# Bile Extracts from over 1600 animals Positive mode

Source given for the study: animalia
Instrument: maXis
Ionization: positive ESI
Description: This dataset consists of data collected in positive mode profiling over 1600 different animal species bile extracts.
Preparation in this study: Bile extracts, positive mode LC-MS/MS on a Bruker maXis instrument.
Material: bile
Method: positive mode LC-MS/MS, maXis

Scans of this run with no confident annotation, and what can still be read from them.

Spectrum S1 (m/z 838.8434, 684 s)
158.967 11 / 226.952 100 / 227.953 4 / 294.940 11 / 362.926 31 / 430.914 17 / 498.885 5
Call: Likely salt cluster ion: C12H8O20F6Na11+.

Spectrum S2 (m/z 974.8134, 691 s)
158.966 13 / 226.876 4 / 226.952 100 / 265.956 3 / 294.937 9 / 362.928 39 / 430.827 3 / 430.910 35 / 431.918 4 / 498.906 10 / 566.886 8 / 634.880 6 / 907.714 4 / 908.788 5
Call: Likely salt cluster ion: C14H14O28Na15+.

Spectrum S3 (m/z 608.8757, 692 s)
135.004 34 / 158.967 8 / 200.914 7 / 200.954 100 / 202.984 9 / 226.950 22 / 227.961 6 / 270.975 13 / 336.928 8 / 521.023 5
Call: Reads as inorganic or metal-containing ion.

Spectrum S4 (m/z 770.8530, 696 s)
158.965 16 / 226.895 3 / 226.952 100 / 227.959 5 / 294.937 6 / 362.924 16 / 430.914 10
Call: Likely salt cluster ion: C11H7O18F6Na10+. A better scan would help confirm this.

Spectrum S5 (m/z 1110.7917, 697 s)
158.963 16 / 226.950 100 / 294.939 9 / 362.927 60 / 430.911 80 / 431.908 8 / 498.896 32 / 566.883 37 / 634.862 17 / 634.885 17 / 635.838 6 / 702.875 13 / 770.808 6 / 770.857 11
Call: Likely salt cluster ion: C16H12O28F6Na15+.

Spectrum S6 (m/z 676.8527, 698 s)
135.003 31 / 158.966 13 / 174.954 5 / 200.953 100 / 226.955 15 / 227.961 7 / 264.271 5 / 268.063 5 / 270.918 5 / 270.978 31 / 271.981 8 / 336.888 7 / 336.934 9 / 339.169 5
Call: Reads as inorganic or metal-containing ion.

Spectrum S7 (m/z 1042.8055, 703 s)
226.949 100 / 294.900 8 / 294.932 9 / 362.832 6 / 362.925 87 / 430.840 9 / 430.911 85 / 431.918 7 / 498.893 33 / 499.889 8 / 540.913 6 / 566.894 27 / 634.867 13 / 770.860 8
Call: Likely salt cluster ion: C15H13O28F3Na15+.

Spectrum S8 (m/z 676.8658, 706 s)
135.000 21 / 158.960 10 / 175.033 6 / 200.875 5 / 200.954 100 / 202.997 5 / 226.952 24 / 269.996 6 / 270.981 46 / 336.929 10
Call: Reads as inorganic or metal-containing ion.

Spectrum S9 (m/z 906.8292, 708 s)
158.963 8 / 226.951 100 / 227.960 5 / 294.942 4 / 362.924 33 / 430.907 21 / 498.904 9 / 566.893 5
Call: Likely salt cluster ion: C13H13O26Na14+.

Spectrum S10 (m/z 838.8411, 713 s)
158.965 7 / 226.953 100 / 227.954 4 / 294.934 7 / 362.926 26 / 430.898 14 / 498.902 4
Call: Likely salt cluster ion: C12H8O20F6Na11+.

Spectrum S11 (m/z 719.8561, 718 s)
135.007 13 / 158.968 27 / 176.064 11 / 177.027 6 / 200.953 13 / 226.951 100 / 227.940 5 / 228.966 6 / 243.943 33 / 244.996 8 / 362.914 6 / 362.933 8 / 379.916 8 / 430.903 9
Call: Likely salt cluster ion: C9H9NO21Na11+. A better scan would help confirm this.

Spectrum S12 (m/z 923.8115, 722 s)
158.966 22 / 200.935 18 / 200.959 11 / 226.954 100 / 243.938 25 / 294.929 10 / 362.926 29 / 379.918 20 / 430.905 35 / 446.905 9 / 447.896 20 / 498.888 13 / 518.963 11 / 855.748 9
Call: Likely salt cluster ion: C13H16NO24Na12K2+. A better scan would help confirm this.

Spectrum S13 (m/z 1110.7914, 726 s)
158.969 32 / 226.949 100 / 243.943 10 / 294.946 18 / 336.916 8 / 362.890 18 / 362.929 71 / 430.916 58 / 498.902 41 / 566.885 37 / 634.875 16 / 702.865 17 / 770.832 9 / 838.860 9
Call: Likely salt cluster ion: C16H12O28F6Na15+.

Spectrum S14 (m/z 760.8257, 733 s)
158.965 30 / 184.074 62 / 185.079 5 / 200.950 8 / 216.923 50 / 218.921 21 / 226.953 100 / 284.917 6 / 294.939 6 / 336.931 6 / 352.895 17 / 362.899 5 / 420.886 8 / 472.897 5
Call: Likely salt cluster ion: C10H10O20ClNa12+.

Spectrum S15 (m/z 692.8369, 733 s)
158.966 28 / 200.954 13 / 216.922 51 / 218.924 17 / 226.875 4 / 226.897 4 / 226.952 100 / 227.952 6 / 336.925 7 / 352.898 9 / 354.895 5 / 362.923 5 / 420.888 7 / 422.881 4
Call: Reads as inorganic or metal-containing ion.

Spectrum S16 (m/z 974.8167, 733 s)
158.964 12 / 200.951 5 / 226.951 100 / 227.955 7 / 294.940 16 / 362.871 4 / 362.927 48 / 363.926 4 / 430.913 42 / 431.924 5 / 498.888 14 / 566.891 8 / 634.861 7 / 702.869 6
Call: Likely salt cluster ion: C14H14O28Na15+.

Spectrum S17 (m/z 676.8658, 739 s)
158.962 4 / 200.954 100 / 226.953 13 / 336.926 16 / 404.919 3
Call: Reads as inorganic or metal-containing ion.
